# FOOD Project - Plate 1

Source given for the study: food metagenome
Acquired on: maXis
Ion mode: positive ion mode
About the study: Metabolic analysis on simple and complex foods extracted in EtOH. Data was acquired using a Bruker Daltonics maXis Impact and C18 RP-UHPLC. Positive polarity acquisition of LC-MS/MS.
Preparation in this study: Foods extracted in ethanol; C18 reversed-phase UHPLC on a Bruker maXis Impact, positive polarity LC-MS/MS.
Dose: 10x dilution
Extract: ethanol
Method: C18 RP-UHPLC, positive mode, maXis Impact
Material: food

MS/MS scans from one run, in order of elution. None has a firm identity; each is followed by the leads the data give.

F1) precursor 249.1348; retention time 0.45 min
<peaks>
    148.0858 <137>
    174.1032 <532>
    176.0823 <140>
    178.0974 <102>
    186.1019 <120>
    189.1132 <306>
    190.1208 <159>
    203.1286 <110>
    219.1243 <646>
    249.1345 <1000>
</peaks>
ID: Precursor loses CH2O to 219.1243, CH2O2 to 203.1286, C2H4O2 to 189.1132, C2H5NO2 to 174.1032. Formula candidates: C12H17N4O2+, score 0.53. If right, neutral C12H16N4O2, [M+H]+. If C12H17N4O2+: peaks explained: 219.1243 C11H15N4O+, 203.1286 C11H15N4+, 189.1132 C10H13N4+, 186.1019 C11H12N3+, 178.0974 C9H12N3O+, 176.0823 C9H10N3O+, 174.1032 C10H12N3+, 148.0858 C8H10N3+.

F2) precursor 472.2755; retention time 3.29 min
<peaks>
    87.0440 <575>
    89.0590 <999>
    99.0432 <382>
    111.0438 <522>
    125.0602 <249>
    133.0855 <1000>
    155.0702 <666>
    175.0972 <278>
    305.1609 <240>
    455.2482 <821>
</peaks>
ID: Likely formula C20H38O11 ([M+NH4]+, ion C20H42NO11+). (p = 0.90).
Ranked candidates for C20H38O11 [M+NH4]+: 6% OCCOCCOCCOCCOC=COC=COCCOCCOCCOCCO (in silico) | 4% OCCOCCOCCOCCOC1COC2C(OCCOCCOCCO)COC12 (in silico) | 90% something else
Annotated peaks: 87.0440 = C4H7O2+ | 89.0590 = C4H9O2+ | 99.0432 = C5H7O2+ | 111.0438 = C6H7O2+ | 125.0602 = C7H9O2+ | 133.0855 = C6H13O3+ | 155.0702 = C8H11O3+ | 175.0972 = C8H15O4+ | 455.2482 = C20H39O11+ (NH3 lost)

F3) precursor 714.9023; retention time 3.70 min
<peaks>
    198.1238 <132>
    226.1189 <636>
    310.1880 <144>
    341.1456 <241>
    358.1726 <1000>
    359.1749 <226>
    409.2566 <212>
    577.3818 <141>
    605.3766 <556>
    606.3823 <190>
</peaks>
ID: Unassigned.

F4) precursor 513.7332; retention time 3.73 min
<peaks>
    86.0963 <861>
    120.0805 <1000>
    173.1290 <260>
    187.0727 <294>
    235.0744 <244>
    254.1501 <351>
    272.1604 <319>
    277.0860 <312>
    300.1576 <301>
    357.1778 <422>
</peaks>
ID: By mass alone: 86.0963 C5H12N+. Possible markers: 86.0963 (leucine or isoleucine immonium).

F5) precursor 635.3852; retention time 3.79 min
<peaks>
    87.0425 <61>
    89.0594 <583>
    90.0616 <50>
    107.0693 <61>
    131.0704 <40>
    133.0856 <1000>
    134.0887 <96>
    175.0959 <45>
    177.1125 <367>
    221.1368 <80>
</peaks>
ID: Likely HO-PEG14-OH, OCCOCCOCCOCCOCCOCCOCCOCCOCCOCCOCCOCCOCCOCCO (C28H58O15, [M+H]+). (p = 0.80).
Ranked candidates for C28H58O15 [M+H]+: 80% HO-PEG14-OH, OCCOCCOCCOCCOCCOCCOCCOCCOCCOCCOCCOCCOCCOCCO | 20% something else
Annotated peaks: 87.0425 = C4H7O2+ | 89.0594 = C4H9O2+ (piece *CCOCCO) | 107.0693 = C4H11O3+ (piece *OCCOCCO) | 131.0704 = C6H11O3+ | 133.0856 = C6H13O3+ (piece *CCOCCOCCO) | 175.0959 = C8H15O4+ | 177.1125 = C8H17O4+ (piece *CCOCCOCCOCCO) | 221.1368 = C10H21O5+ (piece *CCOCCOCCOCCOCCO)

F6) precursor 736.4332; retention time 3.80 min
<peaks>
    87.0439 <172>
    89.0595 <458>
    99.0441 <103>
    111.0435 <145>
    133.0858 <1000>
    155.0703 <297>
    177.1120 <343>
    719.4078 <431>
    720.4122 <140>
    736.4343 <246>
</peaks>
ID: Ion formula probably C32H66NO17+. (p = 0.56).
Annotated peaks: 87.0439 = C4H7O2+ | 89.0595 = C4H9O2+ | 99.0441 = C5H7O2+ | 111.0435 = C6H7O2+ | 133.0858 = C6H13O3+ | 155.0703 = C8H11O3+ | 177.1120 = C8H17O4+ | 719.4078 = C32H63O17+ (NH3 lost) | 736.4343 = C32H66NO17+ precursor

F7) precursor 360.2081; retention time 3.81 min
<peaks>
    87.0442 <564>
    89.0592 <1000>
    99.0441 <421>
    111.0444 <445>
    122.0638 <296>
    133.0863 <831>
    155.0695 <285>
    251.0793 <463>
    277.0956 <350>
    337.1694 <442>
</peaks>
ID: By mass alone: 89.0592 C4H9O2+, 87.0442 C4H7O2+. Possible markers: 89.0592 (polyethylene glycol unit).

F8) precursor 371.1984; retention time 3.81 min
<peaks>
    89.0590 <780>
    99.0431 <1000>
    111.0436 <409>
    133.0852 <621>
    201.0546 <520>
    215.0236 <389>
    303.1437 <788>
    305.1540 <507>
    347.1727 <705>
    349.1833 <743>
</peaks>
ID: By mass alone: 89.0590 C4H9O2+. Possible markers: 89.0590 (polyethylene glycol unit).

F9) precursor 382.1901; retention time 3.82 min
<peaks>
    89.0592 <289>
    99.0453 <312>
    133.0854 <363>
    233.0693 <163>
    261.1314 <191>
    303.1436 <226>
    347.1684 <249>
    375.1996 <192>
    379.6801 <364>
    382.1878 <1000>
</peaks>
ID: By mass alone: 89.0592 C4H9O2+. Possible markers: 89.0592 (polyethylene glycol unit).

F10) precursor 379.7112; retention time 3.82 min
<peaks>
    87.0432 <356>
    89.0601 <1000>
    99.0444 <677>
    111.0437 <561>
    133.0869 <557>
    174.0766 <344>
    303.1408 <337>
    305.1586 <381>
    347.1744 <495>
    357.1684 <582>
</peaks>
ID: By mass alone: 89.0601 C4H9O2+, 87.0432 C4H7O2+. Possible markers: 89.0601 (polyethylene glycol unit).

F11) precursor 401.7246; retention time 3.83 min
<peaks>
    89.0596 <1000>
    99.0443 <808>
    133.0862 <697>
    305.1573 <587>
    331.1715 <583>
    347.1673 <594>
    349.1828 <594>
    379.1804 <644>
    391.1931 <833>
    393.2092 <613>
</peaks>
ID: By mass alone: 89.0596 C4H9O2+. Possible markers: 89.0596 (polyethylene glycol unit).

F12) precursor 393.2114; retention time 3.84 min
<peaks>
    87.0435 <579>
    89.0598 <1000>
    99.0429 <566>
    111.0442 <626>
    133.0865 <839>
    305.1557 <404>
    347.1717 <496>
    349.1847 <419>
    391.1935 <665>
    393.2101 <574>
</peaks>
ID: Tentatively Octaethylene glycol, OCCOCCOCCOCCOCCOCCOCCOCCO (C16H34O9, [M+Na]+). (p = 0.58).
Annotated peaks: 87.0435 = C4H7O2+ | 89.0598 = C4H9O2+ | 111.0442 = C6H7O2+ | 133.0865 = C6H13O3+ | 305.1557 = C12H26NaO7+ (C4H8O2 lost) | 393.2101 = C16H34NaO9+ precursor

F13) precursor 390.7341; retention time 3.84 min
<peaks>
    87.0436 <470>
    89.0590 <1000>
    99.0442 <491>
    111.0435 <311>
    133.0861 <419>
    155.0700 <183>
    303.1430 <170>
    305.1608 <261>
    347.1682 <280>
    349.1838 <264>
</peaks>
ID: By mass alone: 89.0590 C4H9O2+, 87.0436 C4H7O2+. Possible markers: 89.0590 (polyethylene glycol unit).

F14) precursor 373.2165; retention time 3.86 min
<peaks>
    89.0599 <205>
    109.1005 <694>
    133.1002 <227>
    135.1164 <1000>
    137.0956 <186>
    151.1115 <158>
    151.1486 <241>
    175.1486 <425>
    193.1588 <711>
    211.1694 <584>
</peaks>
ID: By mass alone: 151.1486 C11H19+, 89.0599 C4H9O2+. Possible markers: 89.0599 (polyethylene glycol unit). Formula candidates: C26H29O2+, score 0.36.

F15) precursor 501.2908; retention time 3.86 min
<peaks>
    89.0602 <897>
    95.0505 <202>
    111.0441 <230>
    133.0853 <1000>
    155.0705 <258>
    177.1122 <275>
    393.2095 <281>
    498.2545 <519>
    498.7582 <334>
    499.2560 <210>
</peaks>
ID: By mass alone: 89.0602 C4H9O2+. Possible markers: 89.0602 (polyethylene glycol unit).

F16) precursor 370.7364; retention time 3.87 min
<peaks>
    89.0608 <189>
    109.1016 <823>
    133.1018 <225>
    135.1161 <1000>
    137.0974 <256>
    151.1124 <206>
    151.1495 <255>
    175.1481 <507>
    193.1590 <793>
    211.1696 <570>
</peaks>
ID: By mass alone: 151.1495 C11H19+, 109.1016 C8H13+, 89.0608 C4H9O2+. Possible markers: 89.0608 (polyethylene glycol unit).

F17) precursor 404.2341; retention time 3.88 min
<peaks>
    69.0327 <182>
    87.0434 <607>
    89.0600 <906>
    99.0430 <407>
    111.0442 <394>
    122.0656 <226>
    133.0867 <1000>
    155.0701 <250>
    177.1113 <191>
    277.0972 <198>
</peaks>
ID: By mass alone: 89.0600 C4H9O2+, 87.0434 C4H7O2+. Possible markers: 89.0600 (polyethylene glycol unit).

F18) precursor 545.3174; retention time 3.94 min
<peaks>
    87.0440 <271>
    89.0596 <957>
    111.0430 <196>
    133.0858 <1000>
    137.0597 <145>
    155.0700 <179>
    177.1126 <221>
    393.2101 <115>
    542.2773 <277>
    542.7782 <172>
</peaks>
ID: By mass alone: 89.0596 C4H9O2+, 87.0440 C4H7O2+. Possible markers: 89.0596 (polyethylene glycol unit).

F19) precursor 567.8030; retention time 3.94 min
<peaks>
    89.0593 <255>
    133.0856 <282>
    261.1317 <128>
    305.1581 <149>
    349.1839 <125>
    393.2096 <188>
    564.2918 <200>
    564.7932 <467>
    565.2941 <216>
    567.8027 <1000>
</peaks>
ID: By mass alone: 89.0593 C4H9O2+. Possible markers: 89.0593 (polyethylene glycol unit).

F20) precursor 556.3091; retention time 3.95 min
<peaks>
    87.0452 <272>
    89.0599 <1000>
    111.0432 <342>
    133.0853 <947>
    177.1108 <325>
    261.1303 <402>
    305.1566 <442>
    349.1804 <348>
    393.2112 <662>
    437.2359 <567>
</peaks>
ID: By mass alone: 89.0599 C4H9O2+, 87.0452 C4H7O2+. Possible markers: 89.0599 (polyethylene glycol unit).

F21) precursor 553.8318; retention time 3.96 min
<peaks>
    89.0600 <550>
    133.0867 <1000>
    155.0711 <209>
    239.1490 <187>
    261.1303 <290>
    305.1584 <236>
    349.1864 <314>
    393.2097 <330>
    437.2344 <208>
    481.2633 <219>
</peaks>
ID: By mass alone: 89.0600 C4H9O2+. Possible markers: 89.0600 (polyethylene glycol unit).

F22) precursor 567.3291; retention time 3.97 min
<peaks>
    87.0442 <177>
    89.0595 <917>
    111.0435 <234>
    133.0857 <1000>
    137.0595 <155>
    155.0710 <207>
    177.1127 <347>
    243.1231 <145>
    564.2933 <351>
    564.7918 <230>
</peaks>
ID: By mass alone: 89.0595 C4H9O2+, 87.0442 C4H7O2+. Possible markers: 89.0595 (polyethylene glycol unit).

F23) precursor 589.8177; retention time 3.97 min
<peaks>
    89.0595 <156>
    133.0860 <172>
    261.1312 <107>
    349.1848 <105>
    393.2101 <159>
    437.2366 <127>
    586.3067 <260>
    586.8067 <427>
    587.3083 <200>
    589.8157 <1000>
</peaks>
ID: By mass alone: 89.0595 C4H9O2+. Possible markers: 89.0595 (polyethylene glycol unit).

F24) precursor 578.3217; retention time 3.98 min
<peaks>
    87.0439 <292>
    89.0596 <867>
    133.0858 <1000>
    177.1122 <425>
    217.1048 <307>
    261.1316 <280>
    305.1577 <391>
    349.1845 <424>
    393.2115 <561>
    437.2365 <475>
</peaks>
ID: By mass alone: 89.0596 C4H9O2+, 87.0439 C4H7O2+. Possible markers: 89.0596 (polyethylene glycol unit). Formula candidates: C27H48NO12+, score 0.14.

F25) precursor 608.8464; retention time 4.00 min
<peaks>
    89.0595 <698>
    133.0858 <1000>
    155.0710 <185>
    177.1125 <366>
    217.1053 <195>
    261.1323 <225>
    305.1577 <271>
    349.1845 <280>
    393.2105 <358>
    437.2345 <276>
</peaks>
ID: By mass alone: 89.0595 C4H9O2+. Possible markers: 89.0595 (polyethylene glycol unit).

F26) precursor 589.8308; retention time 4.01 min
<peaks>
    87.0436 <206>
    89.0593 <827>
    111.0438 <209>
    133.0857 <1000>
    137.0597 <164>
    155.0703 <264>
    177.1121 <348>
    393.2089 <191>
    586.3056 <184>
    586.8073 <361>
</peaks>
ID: By mass alone: 89.0593 C4H9O2+, 87.0436 C4H7O2+. Possible markers: 89.0593 (polyethylene glycol unit).

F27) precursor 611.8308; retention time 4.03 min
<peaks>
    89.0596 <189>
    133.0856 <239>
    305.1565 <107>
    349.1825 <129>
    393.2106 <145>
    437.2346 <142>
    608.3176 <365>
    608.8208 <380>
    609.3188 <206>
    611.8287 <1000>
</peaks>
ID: By mass alone: 89.0596 C4H9O2+. Possible markers: 89.0596 (polyethylene glycol unit).

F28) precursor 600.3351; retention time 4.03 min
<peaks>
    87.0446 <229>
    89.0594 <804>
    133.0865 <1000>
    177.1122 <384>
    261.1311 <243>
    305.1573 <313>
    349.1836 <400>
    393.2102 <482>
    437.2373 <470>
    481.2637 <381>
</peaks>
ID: By mass alone: 89.0594 C4H9O2+, 87.0446 C4H7O2+. Possible markers: 89.0594 (polyethylene glycol unit).

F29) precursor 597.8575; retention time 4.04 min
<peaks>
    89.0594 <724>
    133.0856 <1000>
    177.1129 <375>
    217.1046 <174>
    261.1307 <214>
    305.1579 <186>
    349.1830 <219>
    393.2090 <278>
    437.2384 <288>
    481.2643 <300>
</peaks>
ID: By mass alone: 89.0594 C4H9O2+. Possible markers: 89.0594 (polyethylene glycol unit).

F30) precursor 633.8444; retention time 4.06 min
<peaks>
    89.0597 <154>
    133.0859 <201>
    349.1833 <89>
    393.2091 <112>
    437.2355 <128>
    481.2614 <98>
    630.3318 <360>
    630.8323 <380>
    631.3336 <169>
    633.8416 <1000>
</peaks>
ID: By mass alone: 89.0597 C4H9O2+. Possible markers: 89.0597 (polyethylene glycol unit).

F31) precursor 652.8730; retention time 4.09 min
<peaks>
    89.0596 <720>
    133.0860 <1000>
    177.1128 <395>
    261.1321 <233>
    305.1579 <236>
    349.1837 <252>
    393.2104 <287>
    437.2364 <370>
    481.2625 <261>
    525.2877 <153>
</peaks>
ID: By mass alone: 89.0596 C4H9O2+. Possible markers: 89.0596 (polyethylene glycol unit).

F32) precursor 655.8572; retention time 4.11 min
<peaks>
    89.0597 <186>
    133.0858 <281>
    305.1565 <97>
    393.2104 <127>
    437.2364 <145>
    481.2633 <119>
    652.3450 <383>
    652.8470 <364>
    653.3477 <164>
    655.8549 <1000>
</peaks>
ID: By mass alone: 89.0597 C4H9O2+. Possible markers: 89.0597 (polyethylene glycol unit).

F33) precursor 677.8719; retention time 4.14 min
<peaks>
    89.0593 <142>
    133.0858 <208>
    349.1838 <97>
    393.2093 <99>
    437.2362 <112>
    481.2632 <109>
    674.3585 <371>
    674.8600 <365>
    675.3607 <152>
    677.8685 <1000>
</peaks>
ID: By mass alone: 89.0593 C4H9O2+. Possible markers: 89.0593 (polyethylene glycol unit).

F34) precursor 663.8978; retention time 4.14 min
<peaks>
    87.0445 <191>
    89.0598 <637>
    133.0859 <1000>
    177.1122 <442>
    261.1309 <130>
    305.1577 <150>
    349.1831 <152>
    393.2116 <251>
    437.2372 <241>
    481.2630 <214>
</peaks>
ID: By mass alone: 89.0598 C4H9O2+, 87.0445 C4H7O2+. Possible markers: 89.0598 (polyethylene glycol unit).
